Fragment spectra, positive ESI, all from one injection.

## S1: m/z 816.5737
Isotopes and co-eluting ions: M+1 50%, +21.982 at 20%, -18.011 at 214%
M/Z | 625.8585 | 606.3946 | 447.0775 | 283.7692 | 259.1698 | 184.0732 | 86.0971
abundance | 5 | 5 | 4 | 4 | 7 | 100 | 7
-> Tentatively the lipid PC 36:3;O2 (C44H82NO10P, [M+H]+). Retention time: 155 s. CE 30.
Peaks: 86.0971 = C5H12N+; 184.0732 = C5H15NO4P+; 259.1698 = C17H23O2+

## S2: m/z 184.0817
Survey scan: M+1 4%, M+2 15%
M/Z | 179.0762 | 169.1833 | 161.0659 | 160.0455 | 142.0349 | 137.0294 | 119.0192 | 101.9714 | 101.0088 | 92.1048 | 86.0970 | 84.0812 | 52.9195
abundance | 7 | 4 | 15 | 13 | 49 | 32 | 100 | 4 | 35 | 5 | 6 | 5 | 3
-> Reads as magnesium adduct ion (MgC7H14NO3+). Retention time: 147 s. CE 30.

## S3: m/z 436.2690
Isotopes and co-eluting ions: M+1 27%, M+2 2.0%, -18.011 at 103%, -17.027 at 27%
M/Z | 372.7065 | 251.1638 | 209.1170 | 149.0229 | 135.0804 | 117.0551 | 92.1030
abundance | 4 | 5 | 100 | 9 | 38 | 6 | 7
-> [M+NH4]+ of C24H34O6, probably CC(C)OCC(O)COc1ccc(C(C)(C)c2ccc(OCC(O)CO)cc2)cc1. Likely class: Benzene and substituted derivatives. Retention time: 155 s. CE 30.
Possible structures for C24H34O6 [M+NH4]+ (probability): CC(C)OCC(O)COc1ccc(C(C)(C)c2ccc(OCC(O)CO)cc2)cc1 0.78; none of these 0.22
Peaks: 117.0551 = C5H9O3+; 135.0804 = C9H11O+; 149.0229 = C8H5O3+; 209.1170 = C12H17O3+

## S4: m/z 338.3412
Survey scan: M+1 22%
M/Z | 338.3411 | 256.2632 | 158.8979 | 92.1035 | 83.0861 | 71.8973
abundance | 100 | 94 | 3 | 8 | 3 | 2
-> Composition C22H44NO+; not identified further. Retention time: 149 s. CE 30.

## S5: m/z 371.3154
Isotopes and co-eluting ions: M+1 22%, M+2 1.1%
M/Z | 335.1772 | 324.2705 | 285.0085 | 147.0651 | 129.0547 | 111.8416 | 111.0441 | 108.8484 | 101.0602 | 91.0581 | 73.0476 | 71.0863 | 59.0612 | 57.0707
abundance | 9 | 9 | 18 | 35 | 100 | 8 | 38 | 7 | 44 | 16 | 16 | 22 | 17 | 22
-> [M+H]+ of C22H42O4, probably Di(2-ethylhexyl) adipate, CCCCC(CC)COC(=O)CCCCC(=O)OCC(CC)CCCC. Likely class: Fatty Acyls. Retention time: 157 s. CE 30.
Possible structures for C22H42O4 [M+H]+ (probability): Di(2-ethylhexyl) adipate, CCCCC(CC)COC(=O)CCCCC(=O)OCC(CC)CCCC 0.85; none of these 0.15
Peaks: 57.0707 = C4H9+ (piece *CCCC); 71.0863 = C5H11+; 101.0602 = C5H9O2+; 111.0441 = C6H7O2+; 129.0547 = C6H9O3+; 147.0651 = C6H11O4+

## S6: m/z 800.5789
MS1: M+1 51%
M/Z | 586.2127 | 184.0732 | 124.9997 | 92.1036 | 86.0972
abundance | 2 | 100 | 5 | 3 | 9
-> Ion formula probably C44H83NO9P+. Likely class: Glycerophospholipids. Retention time: 163 s. CE 30.
Peaks: 86.0972 = C5H12N+; 124.9997 = C2H6O4P+; 184.0732 = C5H15NO4P+

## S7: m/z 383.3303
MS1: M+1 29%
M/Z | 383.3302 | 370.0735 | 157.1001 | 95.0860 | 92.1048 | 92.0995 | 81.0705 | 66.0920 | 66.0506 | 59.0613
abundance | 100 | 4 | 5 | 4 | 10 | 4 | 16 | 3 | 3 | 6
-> Composition C27H43O+; not identified further. A better scan would help confirm this. Retention time: 151 s. CE 30.

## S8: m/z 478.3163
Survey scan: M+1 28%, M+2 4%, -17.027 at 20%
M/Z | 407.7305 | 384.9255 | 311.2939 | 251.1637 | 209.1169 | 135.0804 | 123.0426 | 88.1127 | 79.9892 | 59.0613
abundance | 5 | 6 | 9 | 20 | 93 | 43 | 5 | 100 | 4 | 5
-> Ion formula probably C27H44NO6+. Likely class: Benzene and substituted derivatives. Retention time: 145 s. CE 30.
Peaks: 135.0804 = C9H11O+; 209.1169 = C12H17O3+

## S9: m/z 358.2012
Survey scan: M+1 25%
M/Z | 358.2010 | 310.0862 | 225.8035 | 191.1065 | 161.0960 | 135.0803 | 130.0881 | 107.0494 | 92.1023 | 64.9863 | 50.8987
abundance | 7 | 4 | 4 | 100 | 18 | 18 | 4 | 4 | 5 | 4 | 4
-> [M+NH4]+ of C21H24O4, probably Bisphenol A diglycidyl ether, CC(C)(c1ccc(OCC2CO2)cc1)c1ccc(OCC2CO2)cc1. Likely class: Benzene and substituted derivatives. Retention time: 144 s. CE 30.
Possible structures for C21H24O4 [M+NH4]+ (probability): Bisphenol A diglycidyl ether, CC(C)(c1ccc(OCC2CO2)cc1)c1ccc(OCC2CO2)cc1 0.88; none of these 0.12
Peaks: 135.0803 = C9H11O+; 161.0960 = C11H13O+; 191.1065 = C12H15O2+ (piece *C(C)(C)c1ccc(OCC2CO2)cc1); 358.2010 = C21H28NO4+ precursor

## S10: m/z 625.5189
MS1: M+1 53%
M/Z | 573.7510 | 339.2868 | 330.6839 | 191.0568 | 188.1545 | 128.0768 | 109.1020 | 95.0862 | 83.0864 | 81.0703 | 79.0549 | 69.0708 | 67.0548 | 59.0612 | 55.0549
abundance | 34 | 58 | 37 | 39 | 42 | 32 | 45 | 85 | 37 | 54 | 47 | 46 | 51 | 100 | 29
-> Composition C41H69O4+; not identified further. Likely class: Glycerolipids. A better scan would help confirm this. Retention time: 162 s. CE 30.
Peaks: 55.0549 = C4H7+; 67.0548 = C5H7+; 69.0708 = C5H9+; 79.0549 = C6H7+; 81.0703 = C6H9+; 83.0864 = C6H11+; 95.0862 = C7H11+; 109.1020 = C8H13+

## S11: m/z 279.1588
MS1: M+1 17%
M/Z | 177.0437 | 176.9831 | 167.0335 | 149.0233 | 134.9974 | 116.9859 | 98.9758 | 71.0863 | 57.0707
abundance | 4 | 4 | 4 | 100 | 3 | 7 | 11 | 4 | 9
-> Tentatively MEHP, CCCCC(CC)COC(=O)c1ccccc1C(=O)O (C16H22O4, [M+H]+). Likely class: Benzene and substituted derivatives. Retention time: 160 s. CE 30.
Possible structures for C16H22O4 [M+H]+ (probability): MEHP, CCCCC(CC)COC(=O)c1ccccc1C(=O)O 0.55; Dibutyl phthalate, CCCCOC(=O)c1ccccc1C(=O)OCCCC 0.08; Octyl hydrogen phthalate, CCCCCCCCOC(=O)c1ccccc1C(=O)O 0.06; Diisobutyl phthalate, CC(C)COC(=O)c1ccccc1C(=O)OCC(C)C 0.04; none of these 0.27
Peaks: 57.0707 = C4H9+; 149.0233 = C8H5O3+; 167.0335 = C8H7O4+

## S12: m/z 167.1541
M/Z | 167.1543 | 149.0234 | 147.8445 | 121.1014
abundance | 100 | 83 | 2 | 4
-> Ion formula probably C10H19N2+. The spectrum may be mixed. Retention time: 159 s. CE 30.

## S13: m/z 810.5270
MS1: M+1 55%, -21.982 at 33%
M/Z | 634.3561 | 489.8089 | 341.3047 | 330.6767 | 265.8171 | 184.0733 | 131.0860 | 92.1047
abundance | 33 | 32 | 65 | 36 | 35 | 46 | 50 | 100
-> Ion formula probably C44H77NO10P+. Much of the strong signal is not assigned to this ion. Retention time: 147 s. CE 30.

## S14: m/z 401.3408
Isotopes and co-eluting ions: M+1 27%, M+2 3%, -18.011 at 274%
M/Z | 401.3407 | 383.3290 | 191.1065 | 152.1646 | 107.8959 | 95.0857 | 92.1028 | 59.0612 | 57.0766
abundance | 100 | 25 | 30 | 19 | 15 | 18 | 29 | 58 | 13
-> Composition C27H45O2+; not identified further. A better scan would help confirm this. Retention time: 150 s. CE 30.

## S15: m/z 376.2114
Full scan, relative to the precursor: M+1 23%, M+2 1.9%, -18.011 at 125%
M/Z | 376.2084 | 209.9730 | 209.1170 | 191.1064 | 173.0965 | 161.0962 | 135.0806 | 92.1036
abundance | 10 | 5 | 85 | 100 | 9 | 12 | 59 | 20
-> [M+NH4]+ of C21H26O5, probably Bisphenol A (2,3-dihydroxypropyl) glycidyl ether, CC(C)(c1ccc(OCC(O)CO)cc1)c1ccc(OCC2CO2)cc1. Retention time: 148 s. CE 30.
Possible structures for C21H26O5 [M+NH4]+ (probability): Bisphenol A (2,3-dihydroxypropyl) glycidyl ether, CC(C)(c1ccc(OCC(O)CO)cc1)c1ccc(OCC2CO2)cc1 0.88; none of these 0.12
Peaks: 135.0806 = C9H11O+; 161.0962 = C11H13O+; 173.0965 = C12H13O+; 191.1064 = C12H15O2+ (piece *C(C)(C)c1ccc(OCC2CO2)cc1); 209.1170 = C12H17O3+ (piece *C(C)(C)c1ccc(OCC(O)CO)cc1); 376.2084 = C21H30NO5+ precursor

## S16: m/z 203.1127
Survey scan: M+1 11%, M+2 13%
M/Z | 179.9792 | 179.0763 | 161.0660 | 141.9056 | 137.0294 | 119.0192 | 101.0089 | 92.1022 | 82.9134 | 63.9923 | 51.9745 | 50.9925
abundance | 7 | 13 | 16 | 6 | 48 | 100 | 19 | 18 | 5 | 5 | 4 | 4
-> Reads as magnesium adduct ion (MgC8H19O4+). Retention time: 162 s. CE 30.

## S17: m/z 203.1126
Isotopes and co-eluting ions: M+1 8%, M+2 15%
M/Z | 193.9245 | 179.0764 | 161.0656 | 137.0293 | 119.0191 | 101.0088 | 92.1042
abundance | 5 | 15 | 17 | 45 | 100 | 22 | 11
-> Reads as magnesium adduct ion (MgC8H19O4+). Retention time: 151 s. CE 30.

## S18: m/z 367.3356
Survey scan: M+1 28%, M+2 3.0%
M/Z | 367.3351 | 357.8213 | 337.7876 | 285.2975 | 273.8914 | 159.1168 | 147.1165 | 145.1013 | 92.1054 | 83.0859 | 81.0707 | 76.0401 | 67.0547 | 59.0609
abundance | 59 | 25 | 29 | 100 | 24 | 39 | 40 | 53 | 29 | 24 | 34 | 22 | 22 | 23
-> Composition C27H43+; not identified further. A better scan would help confirm this. Retention time: 160 s. CE 30.

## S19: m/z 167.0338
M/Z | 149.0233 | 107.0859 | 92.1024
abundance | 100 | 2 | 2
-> Ion C8H7O4+, likely [M+H]+ of C8H6O4; structure open. The spectrum may be mixed. Retention time: 155 s. CE 30.
Possible structures for C8H6O4 [M+H]+ (probability): 2-methyl-5-oxo-3-(2-oxoethenyl)penta-2,4-dienoic acid, CC(C(=O)O)=C(C=C=O)C=C=O 0.08; Terephthalic acid, O=C(O)c1ccc(C(=O)O)cc1 0.08; none of these 0.84
Peaks: 149.0233 = C8H5O3+ (loss of H2O)

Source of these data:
Organism or sample type: Homo sapiens
Acquired on: Thermo Q Exactive Orbitrap
Material: cultured CD34+-derived reticulocytes
Method: lipidomics, positive mode
Extract: MeOH:MeCN:H2O (5:3:2)
Dataset: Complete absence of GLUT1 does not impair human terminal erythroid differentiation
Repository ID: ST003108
